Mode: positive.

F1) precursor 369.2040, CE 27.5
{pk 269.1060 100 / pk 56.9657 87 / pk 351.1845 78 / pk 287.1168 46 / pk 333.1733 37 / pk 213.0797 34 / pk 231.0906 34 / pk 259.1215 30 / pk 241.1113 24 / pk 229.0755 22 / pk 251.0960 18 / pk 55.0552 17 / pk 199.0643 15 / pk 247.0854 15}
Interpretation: Reads as metal adduct ion. Confidence 0.53.

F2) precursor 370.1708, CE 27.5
{pk 159.1016 100 [C8H15O3+] / pk 85.0655 70 [C5H9O+] / pk 57.0708 52 [C4H9+] / pk 177.1122 49 [C8H17O4+ (loss of C6H11NO6)] / pk 70.0661 35 [C4H8N+] / pk 147.0438 30 [C9H7O2+] / pk 209.0444 20 / pk 85.0290 16 [C4H5O2+] / pk 109.0288 14 [C6H5O2+] / pk 141.0178 12 [C6H5O4+] / pk 110.0717 11 / pk 249.1483 10 / pk 72.0816 10 [C4H10N+] / pk 156.0768 9}
Interpretation: Tentative composition C14H28NO10+. Confidence 0.76.

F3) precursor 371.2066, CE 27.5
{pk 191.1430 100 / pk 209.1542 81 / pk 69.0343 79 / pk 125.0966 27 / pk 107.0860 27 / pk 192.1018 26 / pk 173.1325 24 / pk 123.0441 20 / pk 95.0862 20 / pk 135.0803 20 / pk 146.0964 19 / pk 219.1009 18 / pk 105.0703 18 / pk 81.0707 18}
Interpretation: Neutral losses: C6H10O5 to 209.1542, C6H12O6 to 191.1430. Low-mass fragments fit 173.1325 C13H17+, 146.0964 C10H12N+, 135.0803 C9H11O+, 125.0966 C8H13O+, 123.0441 C7H7O2+, 107.0860 C8H11+, 105.0703 C8H9+, 95.0862 C7H11+.

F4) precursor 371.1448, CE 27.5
{pk 146.0602 100 [C9H8NO+] / pk 192.0655 38 [C10H10NO3+ (loss of C6H13NO5)] / pk 209.1533 33 [C13H21O2+ (loss of C3H2N2O6)] / pk 191.1432 33 [C13H19O+ (loss of C3H4N2O7)] / pk 124.0395 28 [C6H6NO2+] / pk 210.1486 27 [C12H20NO2+ (loss of C4H3NO6)] / pk 182.1543 24 [C11H20NO+ (loss of C5H3NO7)] / pk 174.0553 22 [C10H8NO2+ (loss of C6H15NO6)] / pk 106.0292 16 [C6H4NO+] / pk 268.0818 15 [C12H14NO6+ (loss of C4H9NO2)] / pk 100.1127 15 [C6H14N+] / pk 354.2386 12 / pk 70.0660 12 [C4H8N+] / pk 337.2126 10}
Interpretation: Tentative composition C16H23N2O8+. Confidence 0.81.

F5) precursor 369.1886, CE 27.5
{pk 369.1882 100 [precursor] / pk 203.0522 4 [C6H12NaO6+ (loss of C11H18O)] / pk 69.0707 1 [C5H9+] / pk 133.1014 1 [C10H13+] / pk 79.0548 1 [C6H7+] / pk 91.0547 1 [C7H7+] / pk 105.0709 1 [C8H9+] / pk 81.0707 1 [C6H9+] / pk 84.0450 1 / pk 107.0855 1 [C8H11+] / pk 138.8783 1}
Interpretation: Tentative composition C17H30NaO7+. Confidence 0.74.

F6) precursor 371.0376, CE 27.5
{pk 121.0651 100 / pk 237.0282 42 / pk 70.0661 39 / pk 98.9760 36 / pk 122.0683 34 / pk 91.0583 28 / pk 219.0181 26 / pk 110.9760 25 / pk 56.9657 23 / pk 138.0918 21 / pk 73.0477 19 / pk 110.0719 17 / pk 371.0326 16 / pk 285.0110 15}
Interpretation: Low-mass fragments fit 138.0918 C8H12NO+, 121.0651 C8H9O+, 110.0719 C5H8N3+.

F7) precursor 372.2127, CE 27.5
{pk 70.0659 100 [C4H8N+] / pk 217.1184 45 [C9H17N2O4+ (loss of C8H13NO2)] / pk 86.0971 14 [C5H12N+] / pk 199.1079 4 / pk 128.1072 3}
Interpretation: Tentative composition C17H30N3O6+. Confidence 0.74.

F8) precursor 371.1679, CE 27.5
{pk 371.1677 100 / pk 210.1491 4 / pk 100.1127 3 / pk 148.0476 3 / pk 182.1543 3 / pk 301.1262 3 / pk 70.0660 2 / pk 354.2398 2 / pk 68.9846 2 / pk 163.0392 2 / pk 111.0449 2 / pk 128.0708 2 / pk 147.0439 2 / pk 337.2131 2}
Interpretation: Low-mass fragments fit 128.0708 C6H10NO2+, 100.1127 C6H14N+.

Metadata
Species named by the depositors: Persicaria chinensis
Mass spectrometer: Q Exactive
Dataset: Reference metabolome of Persicaria chinensis, several tissues, redundant spectra removed
